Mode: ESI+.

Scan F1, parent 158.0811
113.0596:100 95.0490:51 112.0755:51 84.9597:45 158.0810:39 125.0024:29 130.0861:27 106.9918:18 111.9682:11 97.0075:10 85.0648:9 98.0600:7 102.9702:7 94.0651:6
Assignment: C7H12NO3+; most likely C7H11NO3 as [M+H]+. No structure assigned. Retention time: 21 s.
Assigned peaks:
- 158.0810: C7H12NO3+ precursor
- 130.0861: C6H12NO2+ (loss of CO)
- 113.0596: C6H9O2+ (loss of CH3NO)
- 112.0755: C6H10NO+ (loss of CH2O2)
- 98.0600: C5H8NO+ (loss of C2H4O2)
- 95.0490: C6H7O+ (loss of CH5NO2)
- 94.0651: C6H8N+ (loss of CH2O2 + H2O)
- 85.0648: C5H9O+ (loss of C2H3NO2)

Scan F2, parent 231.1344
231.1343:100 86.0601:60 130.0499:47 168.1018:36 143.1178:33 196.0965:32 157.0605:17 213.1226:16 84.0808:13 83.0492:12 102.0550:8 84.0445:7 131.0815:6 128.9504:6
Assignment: C10H19N2O4+; most likely C10H18N2O4 as [M+H]+. No structure assigned. Likely class: Carboxylic acids and derivatives. Retention time: 22 s.
Assigned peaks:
- 231.1343: C10H19N2O4+ precursor
- 213.1226: C10H17N2O3+ (loss of H2O)
- 196.0965: C10H14NO3+ (loss of H2O + NH3)
- 168.1018: C9H14NO2+ (loss of CH5NO2)
- 157.0605: C6H9N2O3+ (loss of C4H10O)
- 143.1178: C7H15N2O+ (loss of C3H4O3)
- 131.0815: C5H11N2O2+
- 130.0499: C5H8NO3+
- 102.0550: C4H8NO2+
- 86.0601: C4H8NO+
- 84.0808: C5H10N+
- 84.0445: C4H6NO+
- 83.0492: C5H7O+

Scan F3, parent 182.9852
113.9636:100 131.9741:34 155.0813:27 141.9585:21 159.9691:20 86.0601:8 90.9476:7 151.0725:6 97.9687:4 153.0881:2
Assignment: Likely inorganic or metal-containing ion. Retention time: 22 s.

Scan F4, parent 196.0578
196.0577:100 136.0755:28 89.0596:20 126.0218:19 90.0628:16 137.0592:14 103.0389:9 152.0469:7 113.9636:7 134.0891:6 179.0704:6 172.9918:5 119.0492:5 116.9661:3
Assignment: Ion formula C7H11NNaO4+; adduct and structure open. Another ion of the same compound would help confirm this. Retention time: 25 s.

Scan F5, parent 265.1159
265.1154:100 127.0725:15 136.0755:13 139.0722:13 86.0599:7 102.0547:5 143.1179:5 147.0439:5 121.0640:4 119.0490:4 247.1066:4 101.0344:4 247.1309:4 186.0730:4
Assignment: Best ion formula, uncertain: C11H18N2NaO4+. Retention time: 27 s.
Assigned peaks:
- 265.1154: C11H18N2NaO4+ precursor
- 186.0730: C6H13NNaO4+ (loss of C5H5N)
- 147.0439: C9H7O2+
- 143.1179: C7H15N2O+
- 136.0755: C8H10NO+
- 127.0725: C5H12NaO2+
- 121.0640: C8H9O+
- 119.0490: C8H7O+
- 102.0547: C4H8NO2+
- 101.0344: C3H5N2O2+
- 86.0599: C4H8NO+

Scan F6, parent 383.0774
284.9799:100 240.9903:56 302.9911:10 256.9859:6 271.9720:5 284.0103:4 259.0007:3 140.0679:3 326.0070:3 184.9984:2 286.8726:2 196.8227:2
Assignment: Probably not a sample metabolite as such: iron adduct ion, FeC16H23O7+. A better scan would help confirm this. Retention time: 32 s.

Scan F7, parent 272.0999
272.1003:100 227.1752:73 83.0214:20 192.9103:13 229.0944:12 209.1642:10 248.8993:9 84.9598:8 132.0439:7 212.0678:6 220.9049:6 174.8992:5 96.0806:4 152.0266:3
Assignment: Best ion formula, uncertain: C12H15N3NaO3+. Retention time: 34 s.

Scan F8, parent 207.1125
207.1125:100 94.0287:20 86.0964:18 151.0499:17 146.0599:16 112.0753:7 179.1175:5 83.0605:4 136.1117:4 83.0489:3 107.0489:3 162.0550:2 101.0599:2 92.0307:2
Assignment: C11H15N2O2+; most likely C11H14N2O2 as [M+H]+. No structure assigned. Retention time: 36 s.
Assigned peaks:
- 207.1125: C11H15N2O2+ precursor
- 179.1175: C10H15N2O+ (loss of CO)
- 162.0550: C9H8NO2+ (loss of C2H7N)
- 151.0499: C7H7N2O2+ (loss of C4H8)
- 146.0599: C9H8NO+ (loss of C2H7NO)
- 136.1117: C9H14N+ (loss of C2HNO2)
- 112.0753: C6H10NO+ (loss of C5H5NO)
- 107.0489: C7H7O+
- 101.0599: C5H9O2+
- 94.0287: C5H4NO+
- 86.0964: C5H12N+
- 83.0605: C4H7N2+
- 83.0489: C5H7O+
Ranked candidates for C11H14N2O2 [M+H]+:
- CC(C)CC1NC(=O)c2cccn2C1=O 43%
- CCC(C)C1NC(=O)c2cccn2C1=O (in silico) 7%
- none of these 50%

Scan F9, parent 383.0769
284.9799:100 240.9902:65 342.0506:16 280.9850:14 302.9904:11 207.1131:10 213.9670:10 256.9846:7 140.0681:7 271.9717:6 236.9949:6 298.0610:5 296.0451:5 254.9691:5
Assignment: Probably not a sample metabolite as such: iron adduct ion, FeC16H23O7+. Retention time: 37 s.

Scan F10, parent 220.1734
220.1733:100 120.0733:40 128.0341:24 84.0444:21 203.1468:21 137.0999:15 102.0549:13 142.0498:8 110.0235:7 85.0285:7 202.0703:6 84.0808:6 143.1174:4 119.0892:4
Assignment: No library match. Formula: undetermined. Precursor loses NH3 to 203.1468. Retention time: 38 s.

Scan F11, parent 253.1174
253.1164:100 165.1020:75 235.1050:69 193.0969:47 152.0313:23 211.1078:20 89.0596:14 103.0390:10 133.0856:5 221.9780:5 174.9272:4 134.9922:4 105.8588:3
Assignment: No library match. Formula: undetermined. Precursor loses C2H2O to 211.1078, C2H4O2 to 193.0969. Low-mass fragments fit 165.1020 C9H13N2O+, 103.0390 C4H7O3+, 89.0596 C4H9O2+. Retention time: 38 s.

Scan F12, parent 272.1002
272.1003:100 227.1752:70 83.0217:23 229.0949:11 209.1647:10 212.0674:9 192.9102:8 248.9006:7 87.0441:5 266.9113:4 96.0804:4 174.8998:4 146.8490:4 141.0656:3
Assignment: Best ion formula, uncertain: C12H15N3NaO3+. Retention time: 39 s.

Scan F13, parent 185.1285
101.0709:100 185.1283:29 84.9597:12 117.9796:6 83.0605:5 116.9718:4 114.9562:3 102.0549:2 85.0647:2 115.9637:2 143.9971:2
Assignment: C9H17N2O2+; most likely C9H16N2O2 as [M+H]+. No structure assigned. Retention time: 40 s.
Assigned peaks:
- 185.1283: C9H17N2O2+ precursor
- 101.0709: C4H9N2O+ (loss of C5H8O)
- 83.0605: C4H7N2+

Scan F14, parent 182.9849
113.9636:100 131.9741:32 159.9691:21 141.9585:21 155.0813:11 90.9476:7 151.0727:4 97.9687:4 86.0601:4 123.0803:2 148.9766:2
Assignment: Likely inorganic or metal-containing ion. Retention time: 42 s.

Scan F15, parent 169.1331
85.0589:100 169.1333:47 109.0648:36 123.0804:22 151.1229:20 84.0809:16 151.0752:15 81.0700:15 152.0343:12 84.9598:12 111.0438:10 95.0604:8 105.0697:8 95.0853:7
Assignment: Best ion formula, uncertain: C9H17N2O+. Retention time: 42 s.

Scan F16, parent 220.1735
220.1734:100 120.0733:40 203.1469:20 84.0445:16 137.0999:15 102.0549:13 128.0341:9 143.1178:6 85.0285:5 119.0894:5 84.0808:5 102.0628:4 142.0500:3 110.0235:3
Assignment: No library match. Formula: undetermined. Precursor loses NH3 to 203.1469. Retention time: 43 s.

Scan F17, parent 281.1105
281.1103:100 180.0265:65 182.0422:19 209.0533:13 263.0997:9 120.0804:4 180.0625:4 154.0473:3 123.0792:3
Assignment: C11H18N2NaO5+; most likely C11H18N2O5 as [M+Na]+. No structure assigned. Retention time: 45 s.
Assigned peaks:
- 281.1103: C11H18N2NaO5+ precursor
- 263.0997: C11H16N2NaO4+ (loss of H2O)
- 209.0533: C7H10N2NaO4+ (loss of C4H8O)
- 182.0422: C6H9NNaO4+ (loss of C5H9NO)
- 180.0625: C7H11NNaO3+
- 180.0265: C6H7NNaO4+
- 154.0473: C5H9NNaO3+
- 120.0804: C8H10N+

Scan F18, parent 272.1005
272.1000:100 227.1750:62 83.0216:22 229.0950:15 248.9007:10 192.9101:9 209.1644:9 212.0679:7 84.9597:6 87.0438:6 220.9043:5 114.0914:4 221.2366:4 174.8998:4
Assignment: Best ion formula, uncertain: C12H15N3NaO3+. Retention time: 45 s.

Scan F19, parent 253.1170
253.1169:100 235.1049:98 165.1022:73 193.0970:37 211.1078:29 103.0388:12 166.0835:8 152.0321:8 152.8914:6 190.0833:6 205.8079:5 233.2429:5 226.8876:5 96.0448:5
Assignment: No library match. Ranked ion formulas (unconfirmed): C10H18N2NaO4+ (82% of fragment height). Low-mass fragments fit 165.1022 C9H13N2O+, 103.0388 C4H7O3+, 96.0448 C5H6NO+. Retention time: 45 s.

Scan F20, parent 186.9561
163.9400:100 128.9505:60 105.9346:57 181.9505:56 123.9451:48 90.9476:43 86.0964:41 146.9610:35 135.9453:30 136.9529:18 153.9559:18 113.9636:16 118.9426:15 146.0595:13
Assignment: Likely inorganic or metal-containing ion. Retention time: 46 s.

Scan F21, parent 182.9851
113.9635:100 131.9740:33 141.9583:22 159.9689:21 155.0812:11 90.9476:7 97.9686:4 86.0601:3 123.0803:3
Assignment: Likely inorganic or metal-containing ion. Retention time: 47 s.

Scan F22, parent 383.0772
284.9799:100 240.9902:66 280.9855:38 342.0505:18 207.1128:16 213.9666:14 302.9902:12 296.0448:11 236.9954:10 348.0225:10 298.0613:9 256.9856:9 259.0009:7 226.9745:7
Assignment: Probably not a sample metabolite as such: iron adduct ion, FeC16H23O7+. Retention time: 48 s.

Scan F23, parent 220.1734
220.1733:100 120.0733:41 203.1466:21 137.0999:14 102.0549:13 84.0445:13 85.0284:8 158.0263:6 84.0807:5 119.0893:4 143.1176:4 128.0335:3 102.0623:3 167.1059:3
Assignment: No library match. Formula: undetermined. Precursor loses NH3 to 203.1466. Retention time: 48 s.

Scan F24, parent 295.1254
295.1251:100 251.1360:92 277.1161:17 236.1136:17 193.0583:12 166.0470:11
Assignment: C12H20N2NaO5+; most likely C12H20N2O5 as [M+Na]+. No structure assigned. Likely class: Carboxylic acids and derivatives. Retention time: 49 s.
Assigned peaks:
- 295.1251: C12H20N2NaO5+ precursor
- 277.1161: C12H18N2NaO4+ (loss of H2O)
- 251.1360: C11H20N2NaO3+ (loss of CO2)
- 193.0583: C7H10N2NaO3+
- 166.0470: C6H9NNaO3+
Ranked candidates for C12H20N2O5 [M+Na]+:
- aplysiapalythine B, CCN=C1CC(O)(CO)CC(NCC(=O)O)=C1OC 46%
- COC1=C(N)CC(O)(CO)CC1=NCCCC(=O)O 5%
- CCC(N=C1CC(O)(CO)CC(N)=C1OC)C(=O)O (in silico) 3%
- none of these 46%

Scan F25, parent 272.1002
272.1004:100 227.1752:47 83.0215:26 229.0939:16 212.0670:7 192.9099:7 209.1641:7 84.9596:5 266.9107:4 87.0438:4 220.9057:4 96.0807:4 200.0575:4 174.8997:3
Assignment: Best ion formula, uncertain: C12H15N3NaO3+. Retention time: 50 s.

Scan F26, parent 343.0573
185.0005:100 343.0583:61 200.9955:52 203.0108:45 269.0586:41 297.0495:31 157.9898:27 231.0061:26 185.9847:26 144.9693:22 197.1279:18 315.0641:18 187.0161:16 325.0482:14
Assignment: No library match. Formula: undetermined. Retention time: 51 s.

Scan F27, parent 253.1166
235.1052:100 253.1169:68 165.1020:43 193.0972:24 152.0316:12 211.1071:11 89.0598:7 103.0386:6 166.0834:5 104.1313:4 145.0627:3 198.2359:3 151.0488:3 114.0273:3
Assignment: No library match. Ranked ion formulas (unconfirmed): C10H18N2NaO4+ (84% of fragment height). Precursor loses H2O to 235.1052, C2H2O to 211.1071. Low-mass fragments fit 165.1020 C9H13N2O+, 103.0386 C4H7O3+, 89.0598 C4H9O2+. Retention time: 51 s.

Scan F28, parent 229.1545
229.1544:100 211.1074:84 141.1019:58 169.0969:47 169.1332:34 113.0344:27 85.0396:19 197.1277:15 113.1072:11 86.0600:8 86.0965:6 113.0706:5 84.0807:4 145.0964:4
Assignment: C11H21N2O3+; most likely C11H20N2O3 as [M+H]+. No structure assigned. Retention time: 53 s.
Assigned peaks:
- 229.1544: C11H21N2O3+ precursor
- 197.1277: C10H17N2O2+ (loss of CH4O)
- 169.1332: C9H17N2O+ (loss of C2H4O2)
- 169.0969: C8H13N2O2+ (loss of C3H8O)
- 145.0964: C6H13N2O2+ (loss of C5H8O)
- 141.1019: C7H13N2O+ (loss of C4H8O2)
- 113.1072: C6H13N2+
- 113.0706: C5H9N2O+
- 113.0344: C4H5N2O2+
- 86.0965: C5H12N+
- 86.0600: C4H8NO+
- 85.0396: C3H5N2O+
- 84.0807: C5H10N+

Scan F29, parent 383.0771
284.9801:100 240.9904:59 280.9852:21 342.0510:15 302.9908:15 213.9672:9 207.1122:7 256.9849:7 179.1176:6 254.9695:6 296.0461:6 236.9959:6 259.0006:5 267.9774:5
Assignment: Probably not a sample metabolite as such: iron adduct ion, FeC16H23O7+. Retention time: 53 s.

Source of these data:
Mass spectrometer: Q Exactive
Sample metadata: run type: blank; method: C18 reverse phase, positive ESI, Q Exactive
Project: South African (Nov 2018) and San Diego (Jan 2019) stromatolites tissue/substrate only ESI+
